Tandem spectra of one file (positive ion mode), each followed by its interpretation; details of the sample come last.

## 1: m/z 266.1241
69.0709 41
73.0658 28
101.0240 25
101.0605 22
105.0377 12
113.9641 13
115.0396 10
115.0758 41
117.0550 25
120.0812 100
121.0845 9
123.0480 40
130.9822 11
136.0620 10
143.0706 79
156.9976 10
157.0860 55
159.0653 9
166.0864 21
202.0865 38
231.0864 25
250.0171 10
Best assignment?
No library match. Formula candidates: C10H20NO7+ (63% of fragment height). Fragments with one fitting formula: 117.0550 C5H9O3+, 115.0758 C6H11O2+, 115.0396 C5H7O3+, 101.0605 C5H9O2+, 101.0240 C4H5O3+, 73.0658 C4H9O+. RT 247 s.

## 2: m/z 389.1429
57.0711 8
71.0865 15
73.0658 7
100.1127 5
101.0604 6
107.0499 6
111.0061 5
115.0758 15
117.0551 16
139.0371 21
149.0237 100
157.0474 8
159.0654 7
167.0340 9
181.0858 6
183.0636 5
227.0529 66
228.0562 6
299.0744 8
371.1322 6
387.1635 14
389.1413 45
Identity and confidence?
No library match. Formula candidates: C15H26NaO10+ (79% of fragment height). Fragments with one fitting formula: 117.0551 C5H9O3+, 115.0758 C6H11O2+, 107.0499 C7H7O+, 101.0604 C5H9O2+, 100.1127 C6H14N+, 73.0658 C4H9O+. RT 249 s.

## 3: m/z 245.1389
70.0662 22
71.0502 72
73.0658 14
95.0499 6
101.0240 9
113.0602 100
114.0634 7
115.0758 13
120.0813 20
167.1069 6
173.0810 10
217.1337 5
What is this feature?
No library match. No confident formula. Fragments with one fitting formula: 120.0813 C8H10N+, 115.0758 C6H11O2+, 113.0602 C6H9O2+, 101.0240 C4H5O3+, 95.0499 C6H7O+. Often a marker: 120.0813 (phenylalanine immonium); isomers are possible. RT 248 s.

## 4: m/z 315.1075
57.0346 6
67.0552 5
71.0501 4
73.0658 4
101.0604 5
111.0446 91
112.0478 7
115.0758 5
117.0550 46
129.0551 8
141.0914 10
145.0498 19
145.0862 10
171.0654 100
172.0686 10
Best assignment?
Tentative composition C14H19O8+. (p = 0.59). RT 254 s.
Fragment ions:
- 171.0654: C8H11O4+ loss of C6H8O4
- 145.0862: C7H13O3+ loss of C7H6O5
- 145.0498: C6H9O4+ loss of C8H10O4
- 141.0914: C8H13O2+ loss of C6H6O6
- 129.0551: C6H9O3+ loss of C8H10O5
- 117.0550: C5H9O3+ loss of C9H10O5
- 115.0758: C6H11O2+
- 111.0446: C6H7O2+
- 101.0604: C5H9O2+
- 73.0658: C4H9O+
- 71.0501: C4H7O+
- 67.0552: C5H7+
- 57.0346: C3H5O+

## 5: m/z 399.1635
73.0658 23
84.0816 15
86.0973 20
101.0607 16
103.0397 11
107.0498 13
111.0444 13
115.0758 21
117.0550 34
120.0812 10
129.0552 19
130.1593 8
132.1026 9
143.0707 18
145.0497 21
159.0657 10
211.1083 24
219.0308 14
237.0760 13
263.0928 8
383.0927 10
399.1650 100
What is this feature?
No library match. No confident formula. Fragments with one fitting formula: 132.1026 C6H14NO2+, 130.1593 C8H20N+, 129.0552 C6H9O3+, 120.0812 C8H10N+, 117.0550 C5H9O3+, 115.0758 C6H11O2+, 111.0444 C6H7O2+, 107.0498 C7H7O+, 103.0397 C4H7O3+, 101.0607 C5H9O2+, 86.0973 C5H12N+, 84.0816 C5H10N+. Often a marker: 120.0812 (phenylalanine immonium), 86.0973 (leucine or isoleucine immonium), 84.0816 (lysine or pipecolate immonium); isomers are possible. RT 261 s.

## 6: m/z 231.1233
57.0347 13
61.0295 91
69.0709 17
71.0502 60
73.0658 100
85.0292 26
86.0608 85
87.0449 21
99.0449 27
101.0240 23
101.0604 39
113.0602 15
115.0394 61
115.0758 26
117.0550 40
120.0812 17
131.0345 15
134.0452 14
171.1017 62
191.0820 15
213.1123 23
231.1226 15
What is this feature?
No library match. No confident formula. Losses from the precursor: C2H4O2 to 171.1017, C6H10O5 to 69.0709. Fragments with one fitting formula: 120.0812 C8H10N+, 117.0550 C5H9O3+, 115.0758 C6H11O2+, 115.0394 C5H7O3+, 113.0602 C6H9O2+, 101.0604 C5H9O2+, 101.0240 C4H5O3+, 99.0449 C5H7O2+, 87.0449 C4H7O2+, 86.0608 C4H8NO+, 85.0292 C4H5O2+. Often a marker: 120.0812 (phenylalanine immonium); isomers are possible. RT 248 s.

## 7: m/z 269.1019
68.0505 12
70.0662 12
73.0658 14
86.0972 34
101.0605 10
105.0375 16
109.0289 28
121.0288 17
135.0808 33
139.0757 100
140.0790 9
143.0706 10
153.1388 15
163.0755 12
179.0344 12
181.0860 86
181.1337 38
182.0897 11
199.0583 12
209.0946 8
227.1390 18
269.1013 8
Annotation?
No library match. No confident formula. Fragments with one fitting formula: 135.0808 C9H11O+, 109.0289 C6H5O2+, 101.0605 C5H9O2+, 86.0972 C5H12N+. Often a marker: 86.0972 (leucine or isoleucine immonium); isomers are possible. RT 256 s.

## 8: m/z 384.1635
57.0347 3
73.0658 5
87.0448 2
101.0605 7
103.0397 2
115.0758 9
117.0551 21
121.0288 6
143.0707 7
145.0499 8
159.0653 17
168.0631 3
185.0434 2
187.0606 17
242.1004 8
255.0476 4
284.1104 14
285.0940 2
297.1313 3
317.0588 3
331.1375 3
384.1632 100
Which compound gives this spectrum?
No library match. No confident formula. Fragments with one fitting formula: 117.0551 C5H9O3+, 115.0758 C6H11O2+, 103.0397 C4H7O3+, 101.0605 C5H9O2+, 87.0448 C4H7O2+. RT 250 s.

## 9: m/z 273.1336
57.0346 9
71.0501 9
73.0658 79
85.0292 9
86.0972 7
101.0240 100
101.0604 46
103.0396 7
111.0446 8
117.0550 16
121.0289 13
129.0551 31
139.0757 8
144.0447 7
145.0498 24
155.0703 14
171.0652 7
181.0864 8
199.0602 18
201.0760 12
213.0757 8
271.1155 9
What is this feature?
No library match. Formula candidates: C13H21O6+ (90% of fragment height). Top candidate: [M+H]+ of C13H20O6. Under C13H21O6+: peaks explained: 213.0757 C10H13O5+, 201.0760 C9H13O5+, 199.0602 C9H11O5+, 181.0864 C10H13O3+, 171.0652 C8H11O4+, 155.0703 C8H11O3+, 145.0498 C6H9O4+, 139.0757 C8H11O2+, 129.0551 C6H9O3+, 121.0289 C7H5O2+, 117.0550 C5H9O3+, 111.0446 C6H7O2+, 103.0396 C4H7O3+, 101.0604 C5H9O2+, 101.0240 C4H5O3+, 85.0292 C4H5O2+, 73.0658 C4H9O+, 71.0501 C4H7O+, 57.0346 C3H5O+. RT 260 s.

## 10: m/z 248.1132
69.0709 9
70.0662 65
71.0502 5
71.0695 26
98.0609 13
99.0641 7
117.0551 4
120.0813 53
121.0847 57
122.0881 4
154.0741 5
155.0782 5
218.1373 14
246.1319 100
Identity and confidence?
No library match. No confident formula. Fragments with one fitting formula: 98.0609 C5H8NO+. RT 250 s.

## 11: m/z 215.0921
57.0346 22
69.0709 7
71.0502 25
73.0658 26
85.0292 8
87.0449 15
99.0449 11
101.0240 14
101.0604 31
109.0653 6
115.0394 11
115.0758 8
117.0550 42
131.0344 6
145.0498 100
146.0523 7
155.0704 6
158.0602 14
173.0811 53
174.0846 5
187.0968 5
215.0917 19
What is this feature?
Tentative composition C10H15O5+. (p = 0.83). RT 248 s.
Fragment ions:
- 215.0917: C10H15O5+ (precursor)
- 187.0968: C9H15O4+ loss of CO
- 173.0811: C8H13O4+ loss of C2H2O
- 155.0704: C8H11O3+ loss of C2H4O2
- 145.0498: C6H9O4+ loss of C4H6O
- 131.0344: C5H7O4+ loss of C5H8O
- 117.0550: C5H9O3+ loss of C5H6O2
- 115.0758: C6H11O2+ loss of C4H4O3
- 115.0394: C5H7O3+ loss of C5H8O2
- 109.0653: C7H9O+ loss of C3H6O4
- 101.0604: C5H9O2+ loss of C5H6O3
- 101.0240: C4H5O3+ loss of C6H10O2
- 99.0449: C5H7O2+ loss of C5H8O3
- 87.0449: C4H7O2+ loss of C6H8O3
- 85.0292: C4H5O2+ loss of C6H10O3
- 73.0658: C4H9O+ loss of C6H6O4
- 71.0502: C4H7O+ loss of C6H8O4
- 69.0709: C5H9+ loss of C5H6O5
- 57.0346: C3H5O+ loss of C7H10O4

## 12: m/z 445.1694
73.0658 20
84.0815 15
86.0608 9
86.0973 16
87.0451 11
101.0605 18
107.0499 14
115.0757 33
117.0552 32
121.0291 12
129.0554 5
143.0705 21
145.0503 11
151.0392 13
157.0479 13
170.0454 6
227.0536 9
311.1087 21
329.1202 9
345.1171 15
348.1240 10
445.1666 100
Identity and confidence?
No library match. No confident formula. Fragments with one fitting formula: 129.0554 C6H9O3+, 117.0552 C5H9O3+, 115.0757 C6H11O2+, 107.0499 C7H7O+, 101.0605 C5H9O2+, 86.0973 C5H12N+, 86.0608 C4H8NO+, 84.0815 C5H10N+. Often a marker: 86.0973 (leucine or isoleucine immonium), 84.0815 (lysine or pipecolate immonium); isomers are possible. RT 244 s.

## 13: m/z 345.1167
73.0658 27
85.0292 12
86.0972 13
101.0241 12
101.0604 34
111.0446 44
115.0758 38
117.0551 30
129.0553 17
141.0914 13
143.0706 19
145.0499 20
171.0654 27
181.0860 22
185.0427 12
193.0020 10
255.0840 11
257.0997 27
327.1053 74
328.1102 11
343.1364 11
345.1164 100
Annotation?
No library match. No confident formula. Fragments with one fitting formula: 141.0914 C8H13O2+, 129.0553 C6H9O3+, 117.0551 C5H9O3+, 115.0758 C6H11O2+, 111.0446 C6H7O2+, 101.0604 C5H9O2+, 101.0241 C4H5O3+, 86.0972 C5H12N+, 85.0292 C4H5O2+, 73.0658 C4H9O+. Often a marker: 86.0972 (leucine or isoleucine immonium); isomers are possible. RT 247 s.

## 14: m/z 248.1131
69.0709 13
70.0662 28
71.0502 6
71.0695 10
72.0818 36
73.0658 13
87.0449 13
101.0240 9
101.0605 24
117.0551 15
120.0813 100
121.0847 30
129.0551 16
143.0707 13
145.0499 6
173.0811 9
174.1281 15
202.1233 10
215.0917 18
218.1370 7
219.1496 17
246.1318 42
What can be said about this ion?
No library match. No confident formula. Losses from the precursor: C6H8O6 to 72.0818. Fragments with one fitting formula: 129.0551 C6H9O3+, 117.0551 C5H9O3+, 101.0605 C5H9O2+, 101.0240 C4H5O3+, 87.0449 C4H7O2+, 73.0658 C4H9O+. RT 260 s.

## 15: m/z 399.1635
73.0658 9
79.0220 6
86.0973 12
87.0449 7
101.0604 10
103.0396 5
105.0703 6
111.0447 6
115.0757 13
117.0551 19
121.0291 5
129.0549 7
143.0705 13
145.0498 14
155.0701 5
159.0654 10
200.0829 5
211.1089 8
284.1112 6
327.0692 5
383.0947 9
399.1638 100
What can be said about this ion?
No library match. No confident formula. Fragments with one fitting formula: 129.0549 C6H9O3+, 117.0551 C5H9O3+, 115.0757 C6H11O2+, 111.0447 C6H7O2+, 105.0703 C8H9+, 103.0396 C4H7O3+, 101.0604 C5H9O2+, 87.0449 C4H7O2+, 86.0973 C5H12N+, 73.0658 C4H9O+. Often a marker: 86.0973 (leucine or isoleucine immonium); isomers are possible. RT 247 s.

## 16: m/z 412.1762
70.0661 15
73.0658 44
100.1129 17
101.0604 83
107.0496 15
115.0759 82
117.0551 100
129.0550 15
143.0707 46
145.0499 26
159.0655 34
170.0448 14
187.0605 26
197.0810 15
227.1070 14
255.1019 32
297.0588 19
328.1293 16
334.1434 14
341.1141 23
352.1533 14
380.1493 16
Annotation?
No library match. Formula candidates: C23H26NO6+ (78% of fragment height). Fragments with one fitting formula: 129.0550 C6H9O3+, 117.0551 C5H9O3+, 115.0759 C6H11O2+, 107.0496 C7H7O+, 101.0604 C5H9O2+, 100.1129 C6H14N+, 70.0661 C4H8N+. RT 245 s.

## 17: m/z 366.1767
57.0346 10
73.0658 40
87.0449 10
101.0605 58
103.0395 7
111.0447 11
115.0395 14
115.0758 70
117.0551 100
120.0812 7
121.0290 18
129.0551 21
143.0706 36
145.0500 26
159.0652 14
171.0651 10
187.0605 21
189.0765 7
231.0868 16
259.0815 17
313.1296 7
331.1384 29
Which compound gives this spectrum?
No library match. Formula candidates: C15H28NO9+ (86% of fragment height). Fragments with one fitting formula: 129.0551 C6H9O3+, 120.0812 C8H10N+, 117.0551 C5H9O3+, 115.0758 C6H11O2+, 115.0395 C5H7O3+, 111.0447 C6H7O2+, 103.0395 C4H7O3+, 101.0605 C5H9O2+, 87.0449 C4H7O2+. RT 244 s.

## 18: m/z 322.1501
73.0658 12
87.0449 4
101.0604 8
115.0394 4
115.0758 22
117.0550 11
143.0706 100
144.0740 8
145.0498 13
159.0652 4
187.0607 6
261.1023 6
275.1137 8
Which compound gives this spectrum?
Tentative composition C13H24NO8+. (p = 0.55). RT 261 s.
Fragment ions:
- 275.1137: C12H19O7+ loss of CH5NO
- 187.0607: C8H11O5+ loss of C5H13NO3
- 159.0652: C7H11O4+ loss of C6H13NO4
- 145.0498: C6H9O4+ loss of C7H15NO4
- 117.0550: C5H9O3+
- 115.0758: C6H11O2+
- 115.0394: C5H7O3+
- 101.0604: C5H9O2+
- 87.0449: C4H7O2+
- 73.0658: C4H9O+

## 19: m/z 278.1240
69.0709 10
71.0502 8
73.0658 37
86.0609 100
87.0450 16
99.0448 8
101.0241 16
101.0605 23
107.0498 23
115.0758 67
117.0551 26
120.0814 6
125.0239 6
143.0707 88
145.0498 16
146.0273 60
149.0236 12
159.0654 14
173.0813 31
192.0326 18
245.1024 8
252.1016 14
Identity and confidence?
Tentative composition C12H24NO2S2+. The call may need more than this one scan. (p = 0.71). RT 249 s.
Chance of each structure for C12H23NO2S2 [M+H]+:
- CCCCN(CCCC)C(=S)SCCC(=O)O (in silico) (0.11)
- none of these (0.89)
Fragment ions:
- 146.0273: C5H8NO2S+ loss of C7H16S
- 120.0814: C8H10N+ loss of C4H14O2S2
- 115.0758: C6H11O2+ loss of C6H13NS2
- 107.0498: C7H7O+ loss of C5H17NOS2
- 101.0605: C5H9O2+ loss of C7H15NS2
- 99.0448: C5H7O2+ loss of C7H17NS2
- 87.0450: C4H7O2+ loss of C8H17NS2
- 86.0609: C4H8NO+ loss of C8H16OS2
- 73.0658: C4H9O+
- 71.0502: C4H7O+
- 69.0709: C5H9+

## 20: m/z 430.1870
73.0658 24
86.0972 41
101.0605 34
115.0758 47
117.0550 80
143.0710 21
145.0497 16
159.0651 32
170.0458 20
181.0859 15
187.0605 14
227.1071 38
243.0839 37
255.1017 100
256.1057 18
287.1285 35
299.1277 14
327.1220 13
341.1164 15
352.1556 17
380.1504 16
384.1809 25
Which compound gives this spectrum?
Ion C23H28NO7+, likely [M+H]+ of C23H27NO7; structure open. This scan alone may not settle the call. (p = 0.71). RT 245 s.
Fragment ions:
- 384.1809: C22H26NO5+ loss of CH2O2
- 380.1504: C22H22NO5+ loss of CH6O2
- 352.1556: C21H22NO4+ loss of C2H6O3
- 341.1164: C23H17O3+ loss of H11NO4
- 327.1220: C19H19O5+ loss of C4H9NO2
- 299.1277: C18H19O4+ loss of C5H9NO3
- 287.1285: C17H19O4+ loss of C6H9NO3
- 255.1017: C16H15O3+ loss of C7H13NO4
- 227.1071: C15H15O2+
- 187.0605: C8H11O5+
- 181.0859: C10H13O3+
- 170.0458: C7H8NO4+
- 159.0651: C7H11O4+
- 145.0497: C6H9O4+
- 117.0550: C5H9O3+
- 115.0758: C6H11O2+
- 101.0605: C5H9O2+
- 86.0972: C5H12N+
- 73.0658: C4H9O+

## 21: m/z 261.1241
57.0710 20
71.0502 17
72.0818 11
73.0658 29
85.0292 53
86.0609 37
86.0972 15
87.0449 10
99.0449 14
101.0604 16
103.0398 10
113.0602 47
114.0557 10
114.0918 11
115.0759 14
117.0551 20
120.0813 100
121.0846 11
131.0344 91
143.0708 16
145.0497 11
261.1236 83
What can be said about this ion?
Ion C14H17N2O3+, likely [M+H]+ of C14H16N2O3; structure open. This scan alone may not settle the call. (p = 0.79). RT 247 s.
Chance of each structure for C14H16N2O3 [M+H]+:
- cyclo(Phe-4-Hyp), O=C1C(Cc2ccccc2)N=C(O)C2CC(O)CN12 (0.13)
- cyclo(-L-Phe-D-6-Hyp), O=C1C(Cc2ccccc2)N=C(O)C2(O)CCCN12 (0.09)
- none of these (0.78)
Fragment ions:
- 261.1236: C14H17N2O3+ (precursor)
- 120.0813: C8H10N+ loss of C6H7NO3
- 117.0551: C5H9O3+ loss of C9H8N2
- 115.0759: C6H11O2+ loss of C8H6N2O
- 114.0918: C6H12NO+ loss of C8H5NO2
- 114.0557: C5H8NO2+ loss of C9H9NO
- 113.0602: C6H9O2+ loss of C8H8N2O
- 103.0398: C4H7O3+ loss of C10H10N2
- 101.0604: C5H9O2+ loss of C9H8N2O
- 99.0449: C5H7O2+ loss of C9H10N2O
- 87.0449: C4H7O2+ loss of C10H10N2O
- 86.0972: C5H12N+ loss of C9H5NO3
- 86.0609: C4H8NO+ loss of C10H9NO2
- 85.0292: C4H5O2+ loss of C10H12N2O
- 73.0658: C4H9O+ loss of C10H8N2O2
- 72.0818: C4H10N+ loss of C10H7NO3
- 71.0502: C4H7O+ loss of C10H10N2O2
- 57.0710: C4H9+

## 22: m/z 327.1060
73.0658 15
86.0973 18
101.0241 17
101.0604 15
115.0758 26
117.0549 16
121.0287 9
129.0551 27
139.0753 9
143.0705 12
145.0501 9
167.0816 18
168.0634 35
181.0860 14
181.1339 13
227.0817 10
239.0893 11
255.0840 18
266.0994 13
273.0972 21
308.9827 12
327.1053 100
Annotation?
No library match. No confident formula. Fragments with one fitting formula: 129.0551 C6H9O3+, 117.0549 C5H9O3+, 115.0758 C6H11O2+, 101.0604 C5H9O2+, 101.0241 C4H5O3+, 86.0973 C5H12N+. Often a marker: 86.0973 (leucine or isoleucine immonium); isomers are possible. RT 246 s.

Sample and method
Species: Fusarium fujikuroi
Mass spectrometer: Q Exactive
Medium: high-nitrogen ICI medium (60 mM NH4NO3)
Material: culture extract
Treatment: unconditioned medium control
Dataset: Fusarium
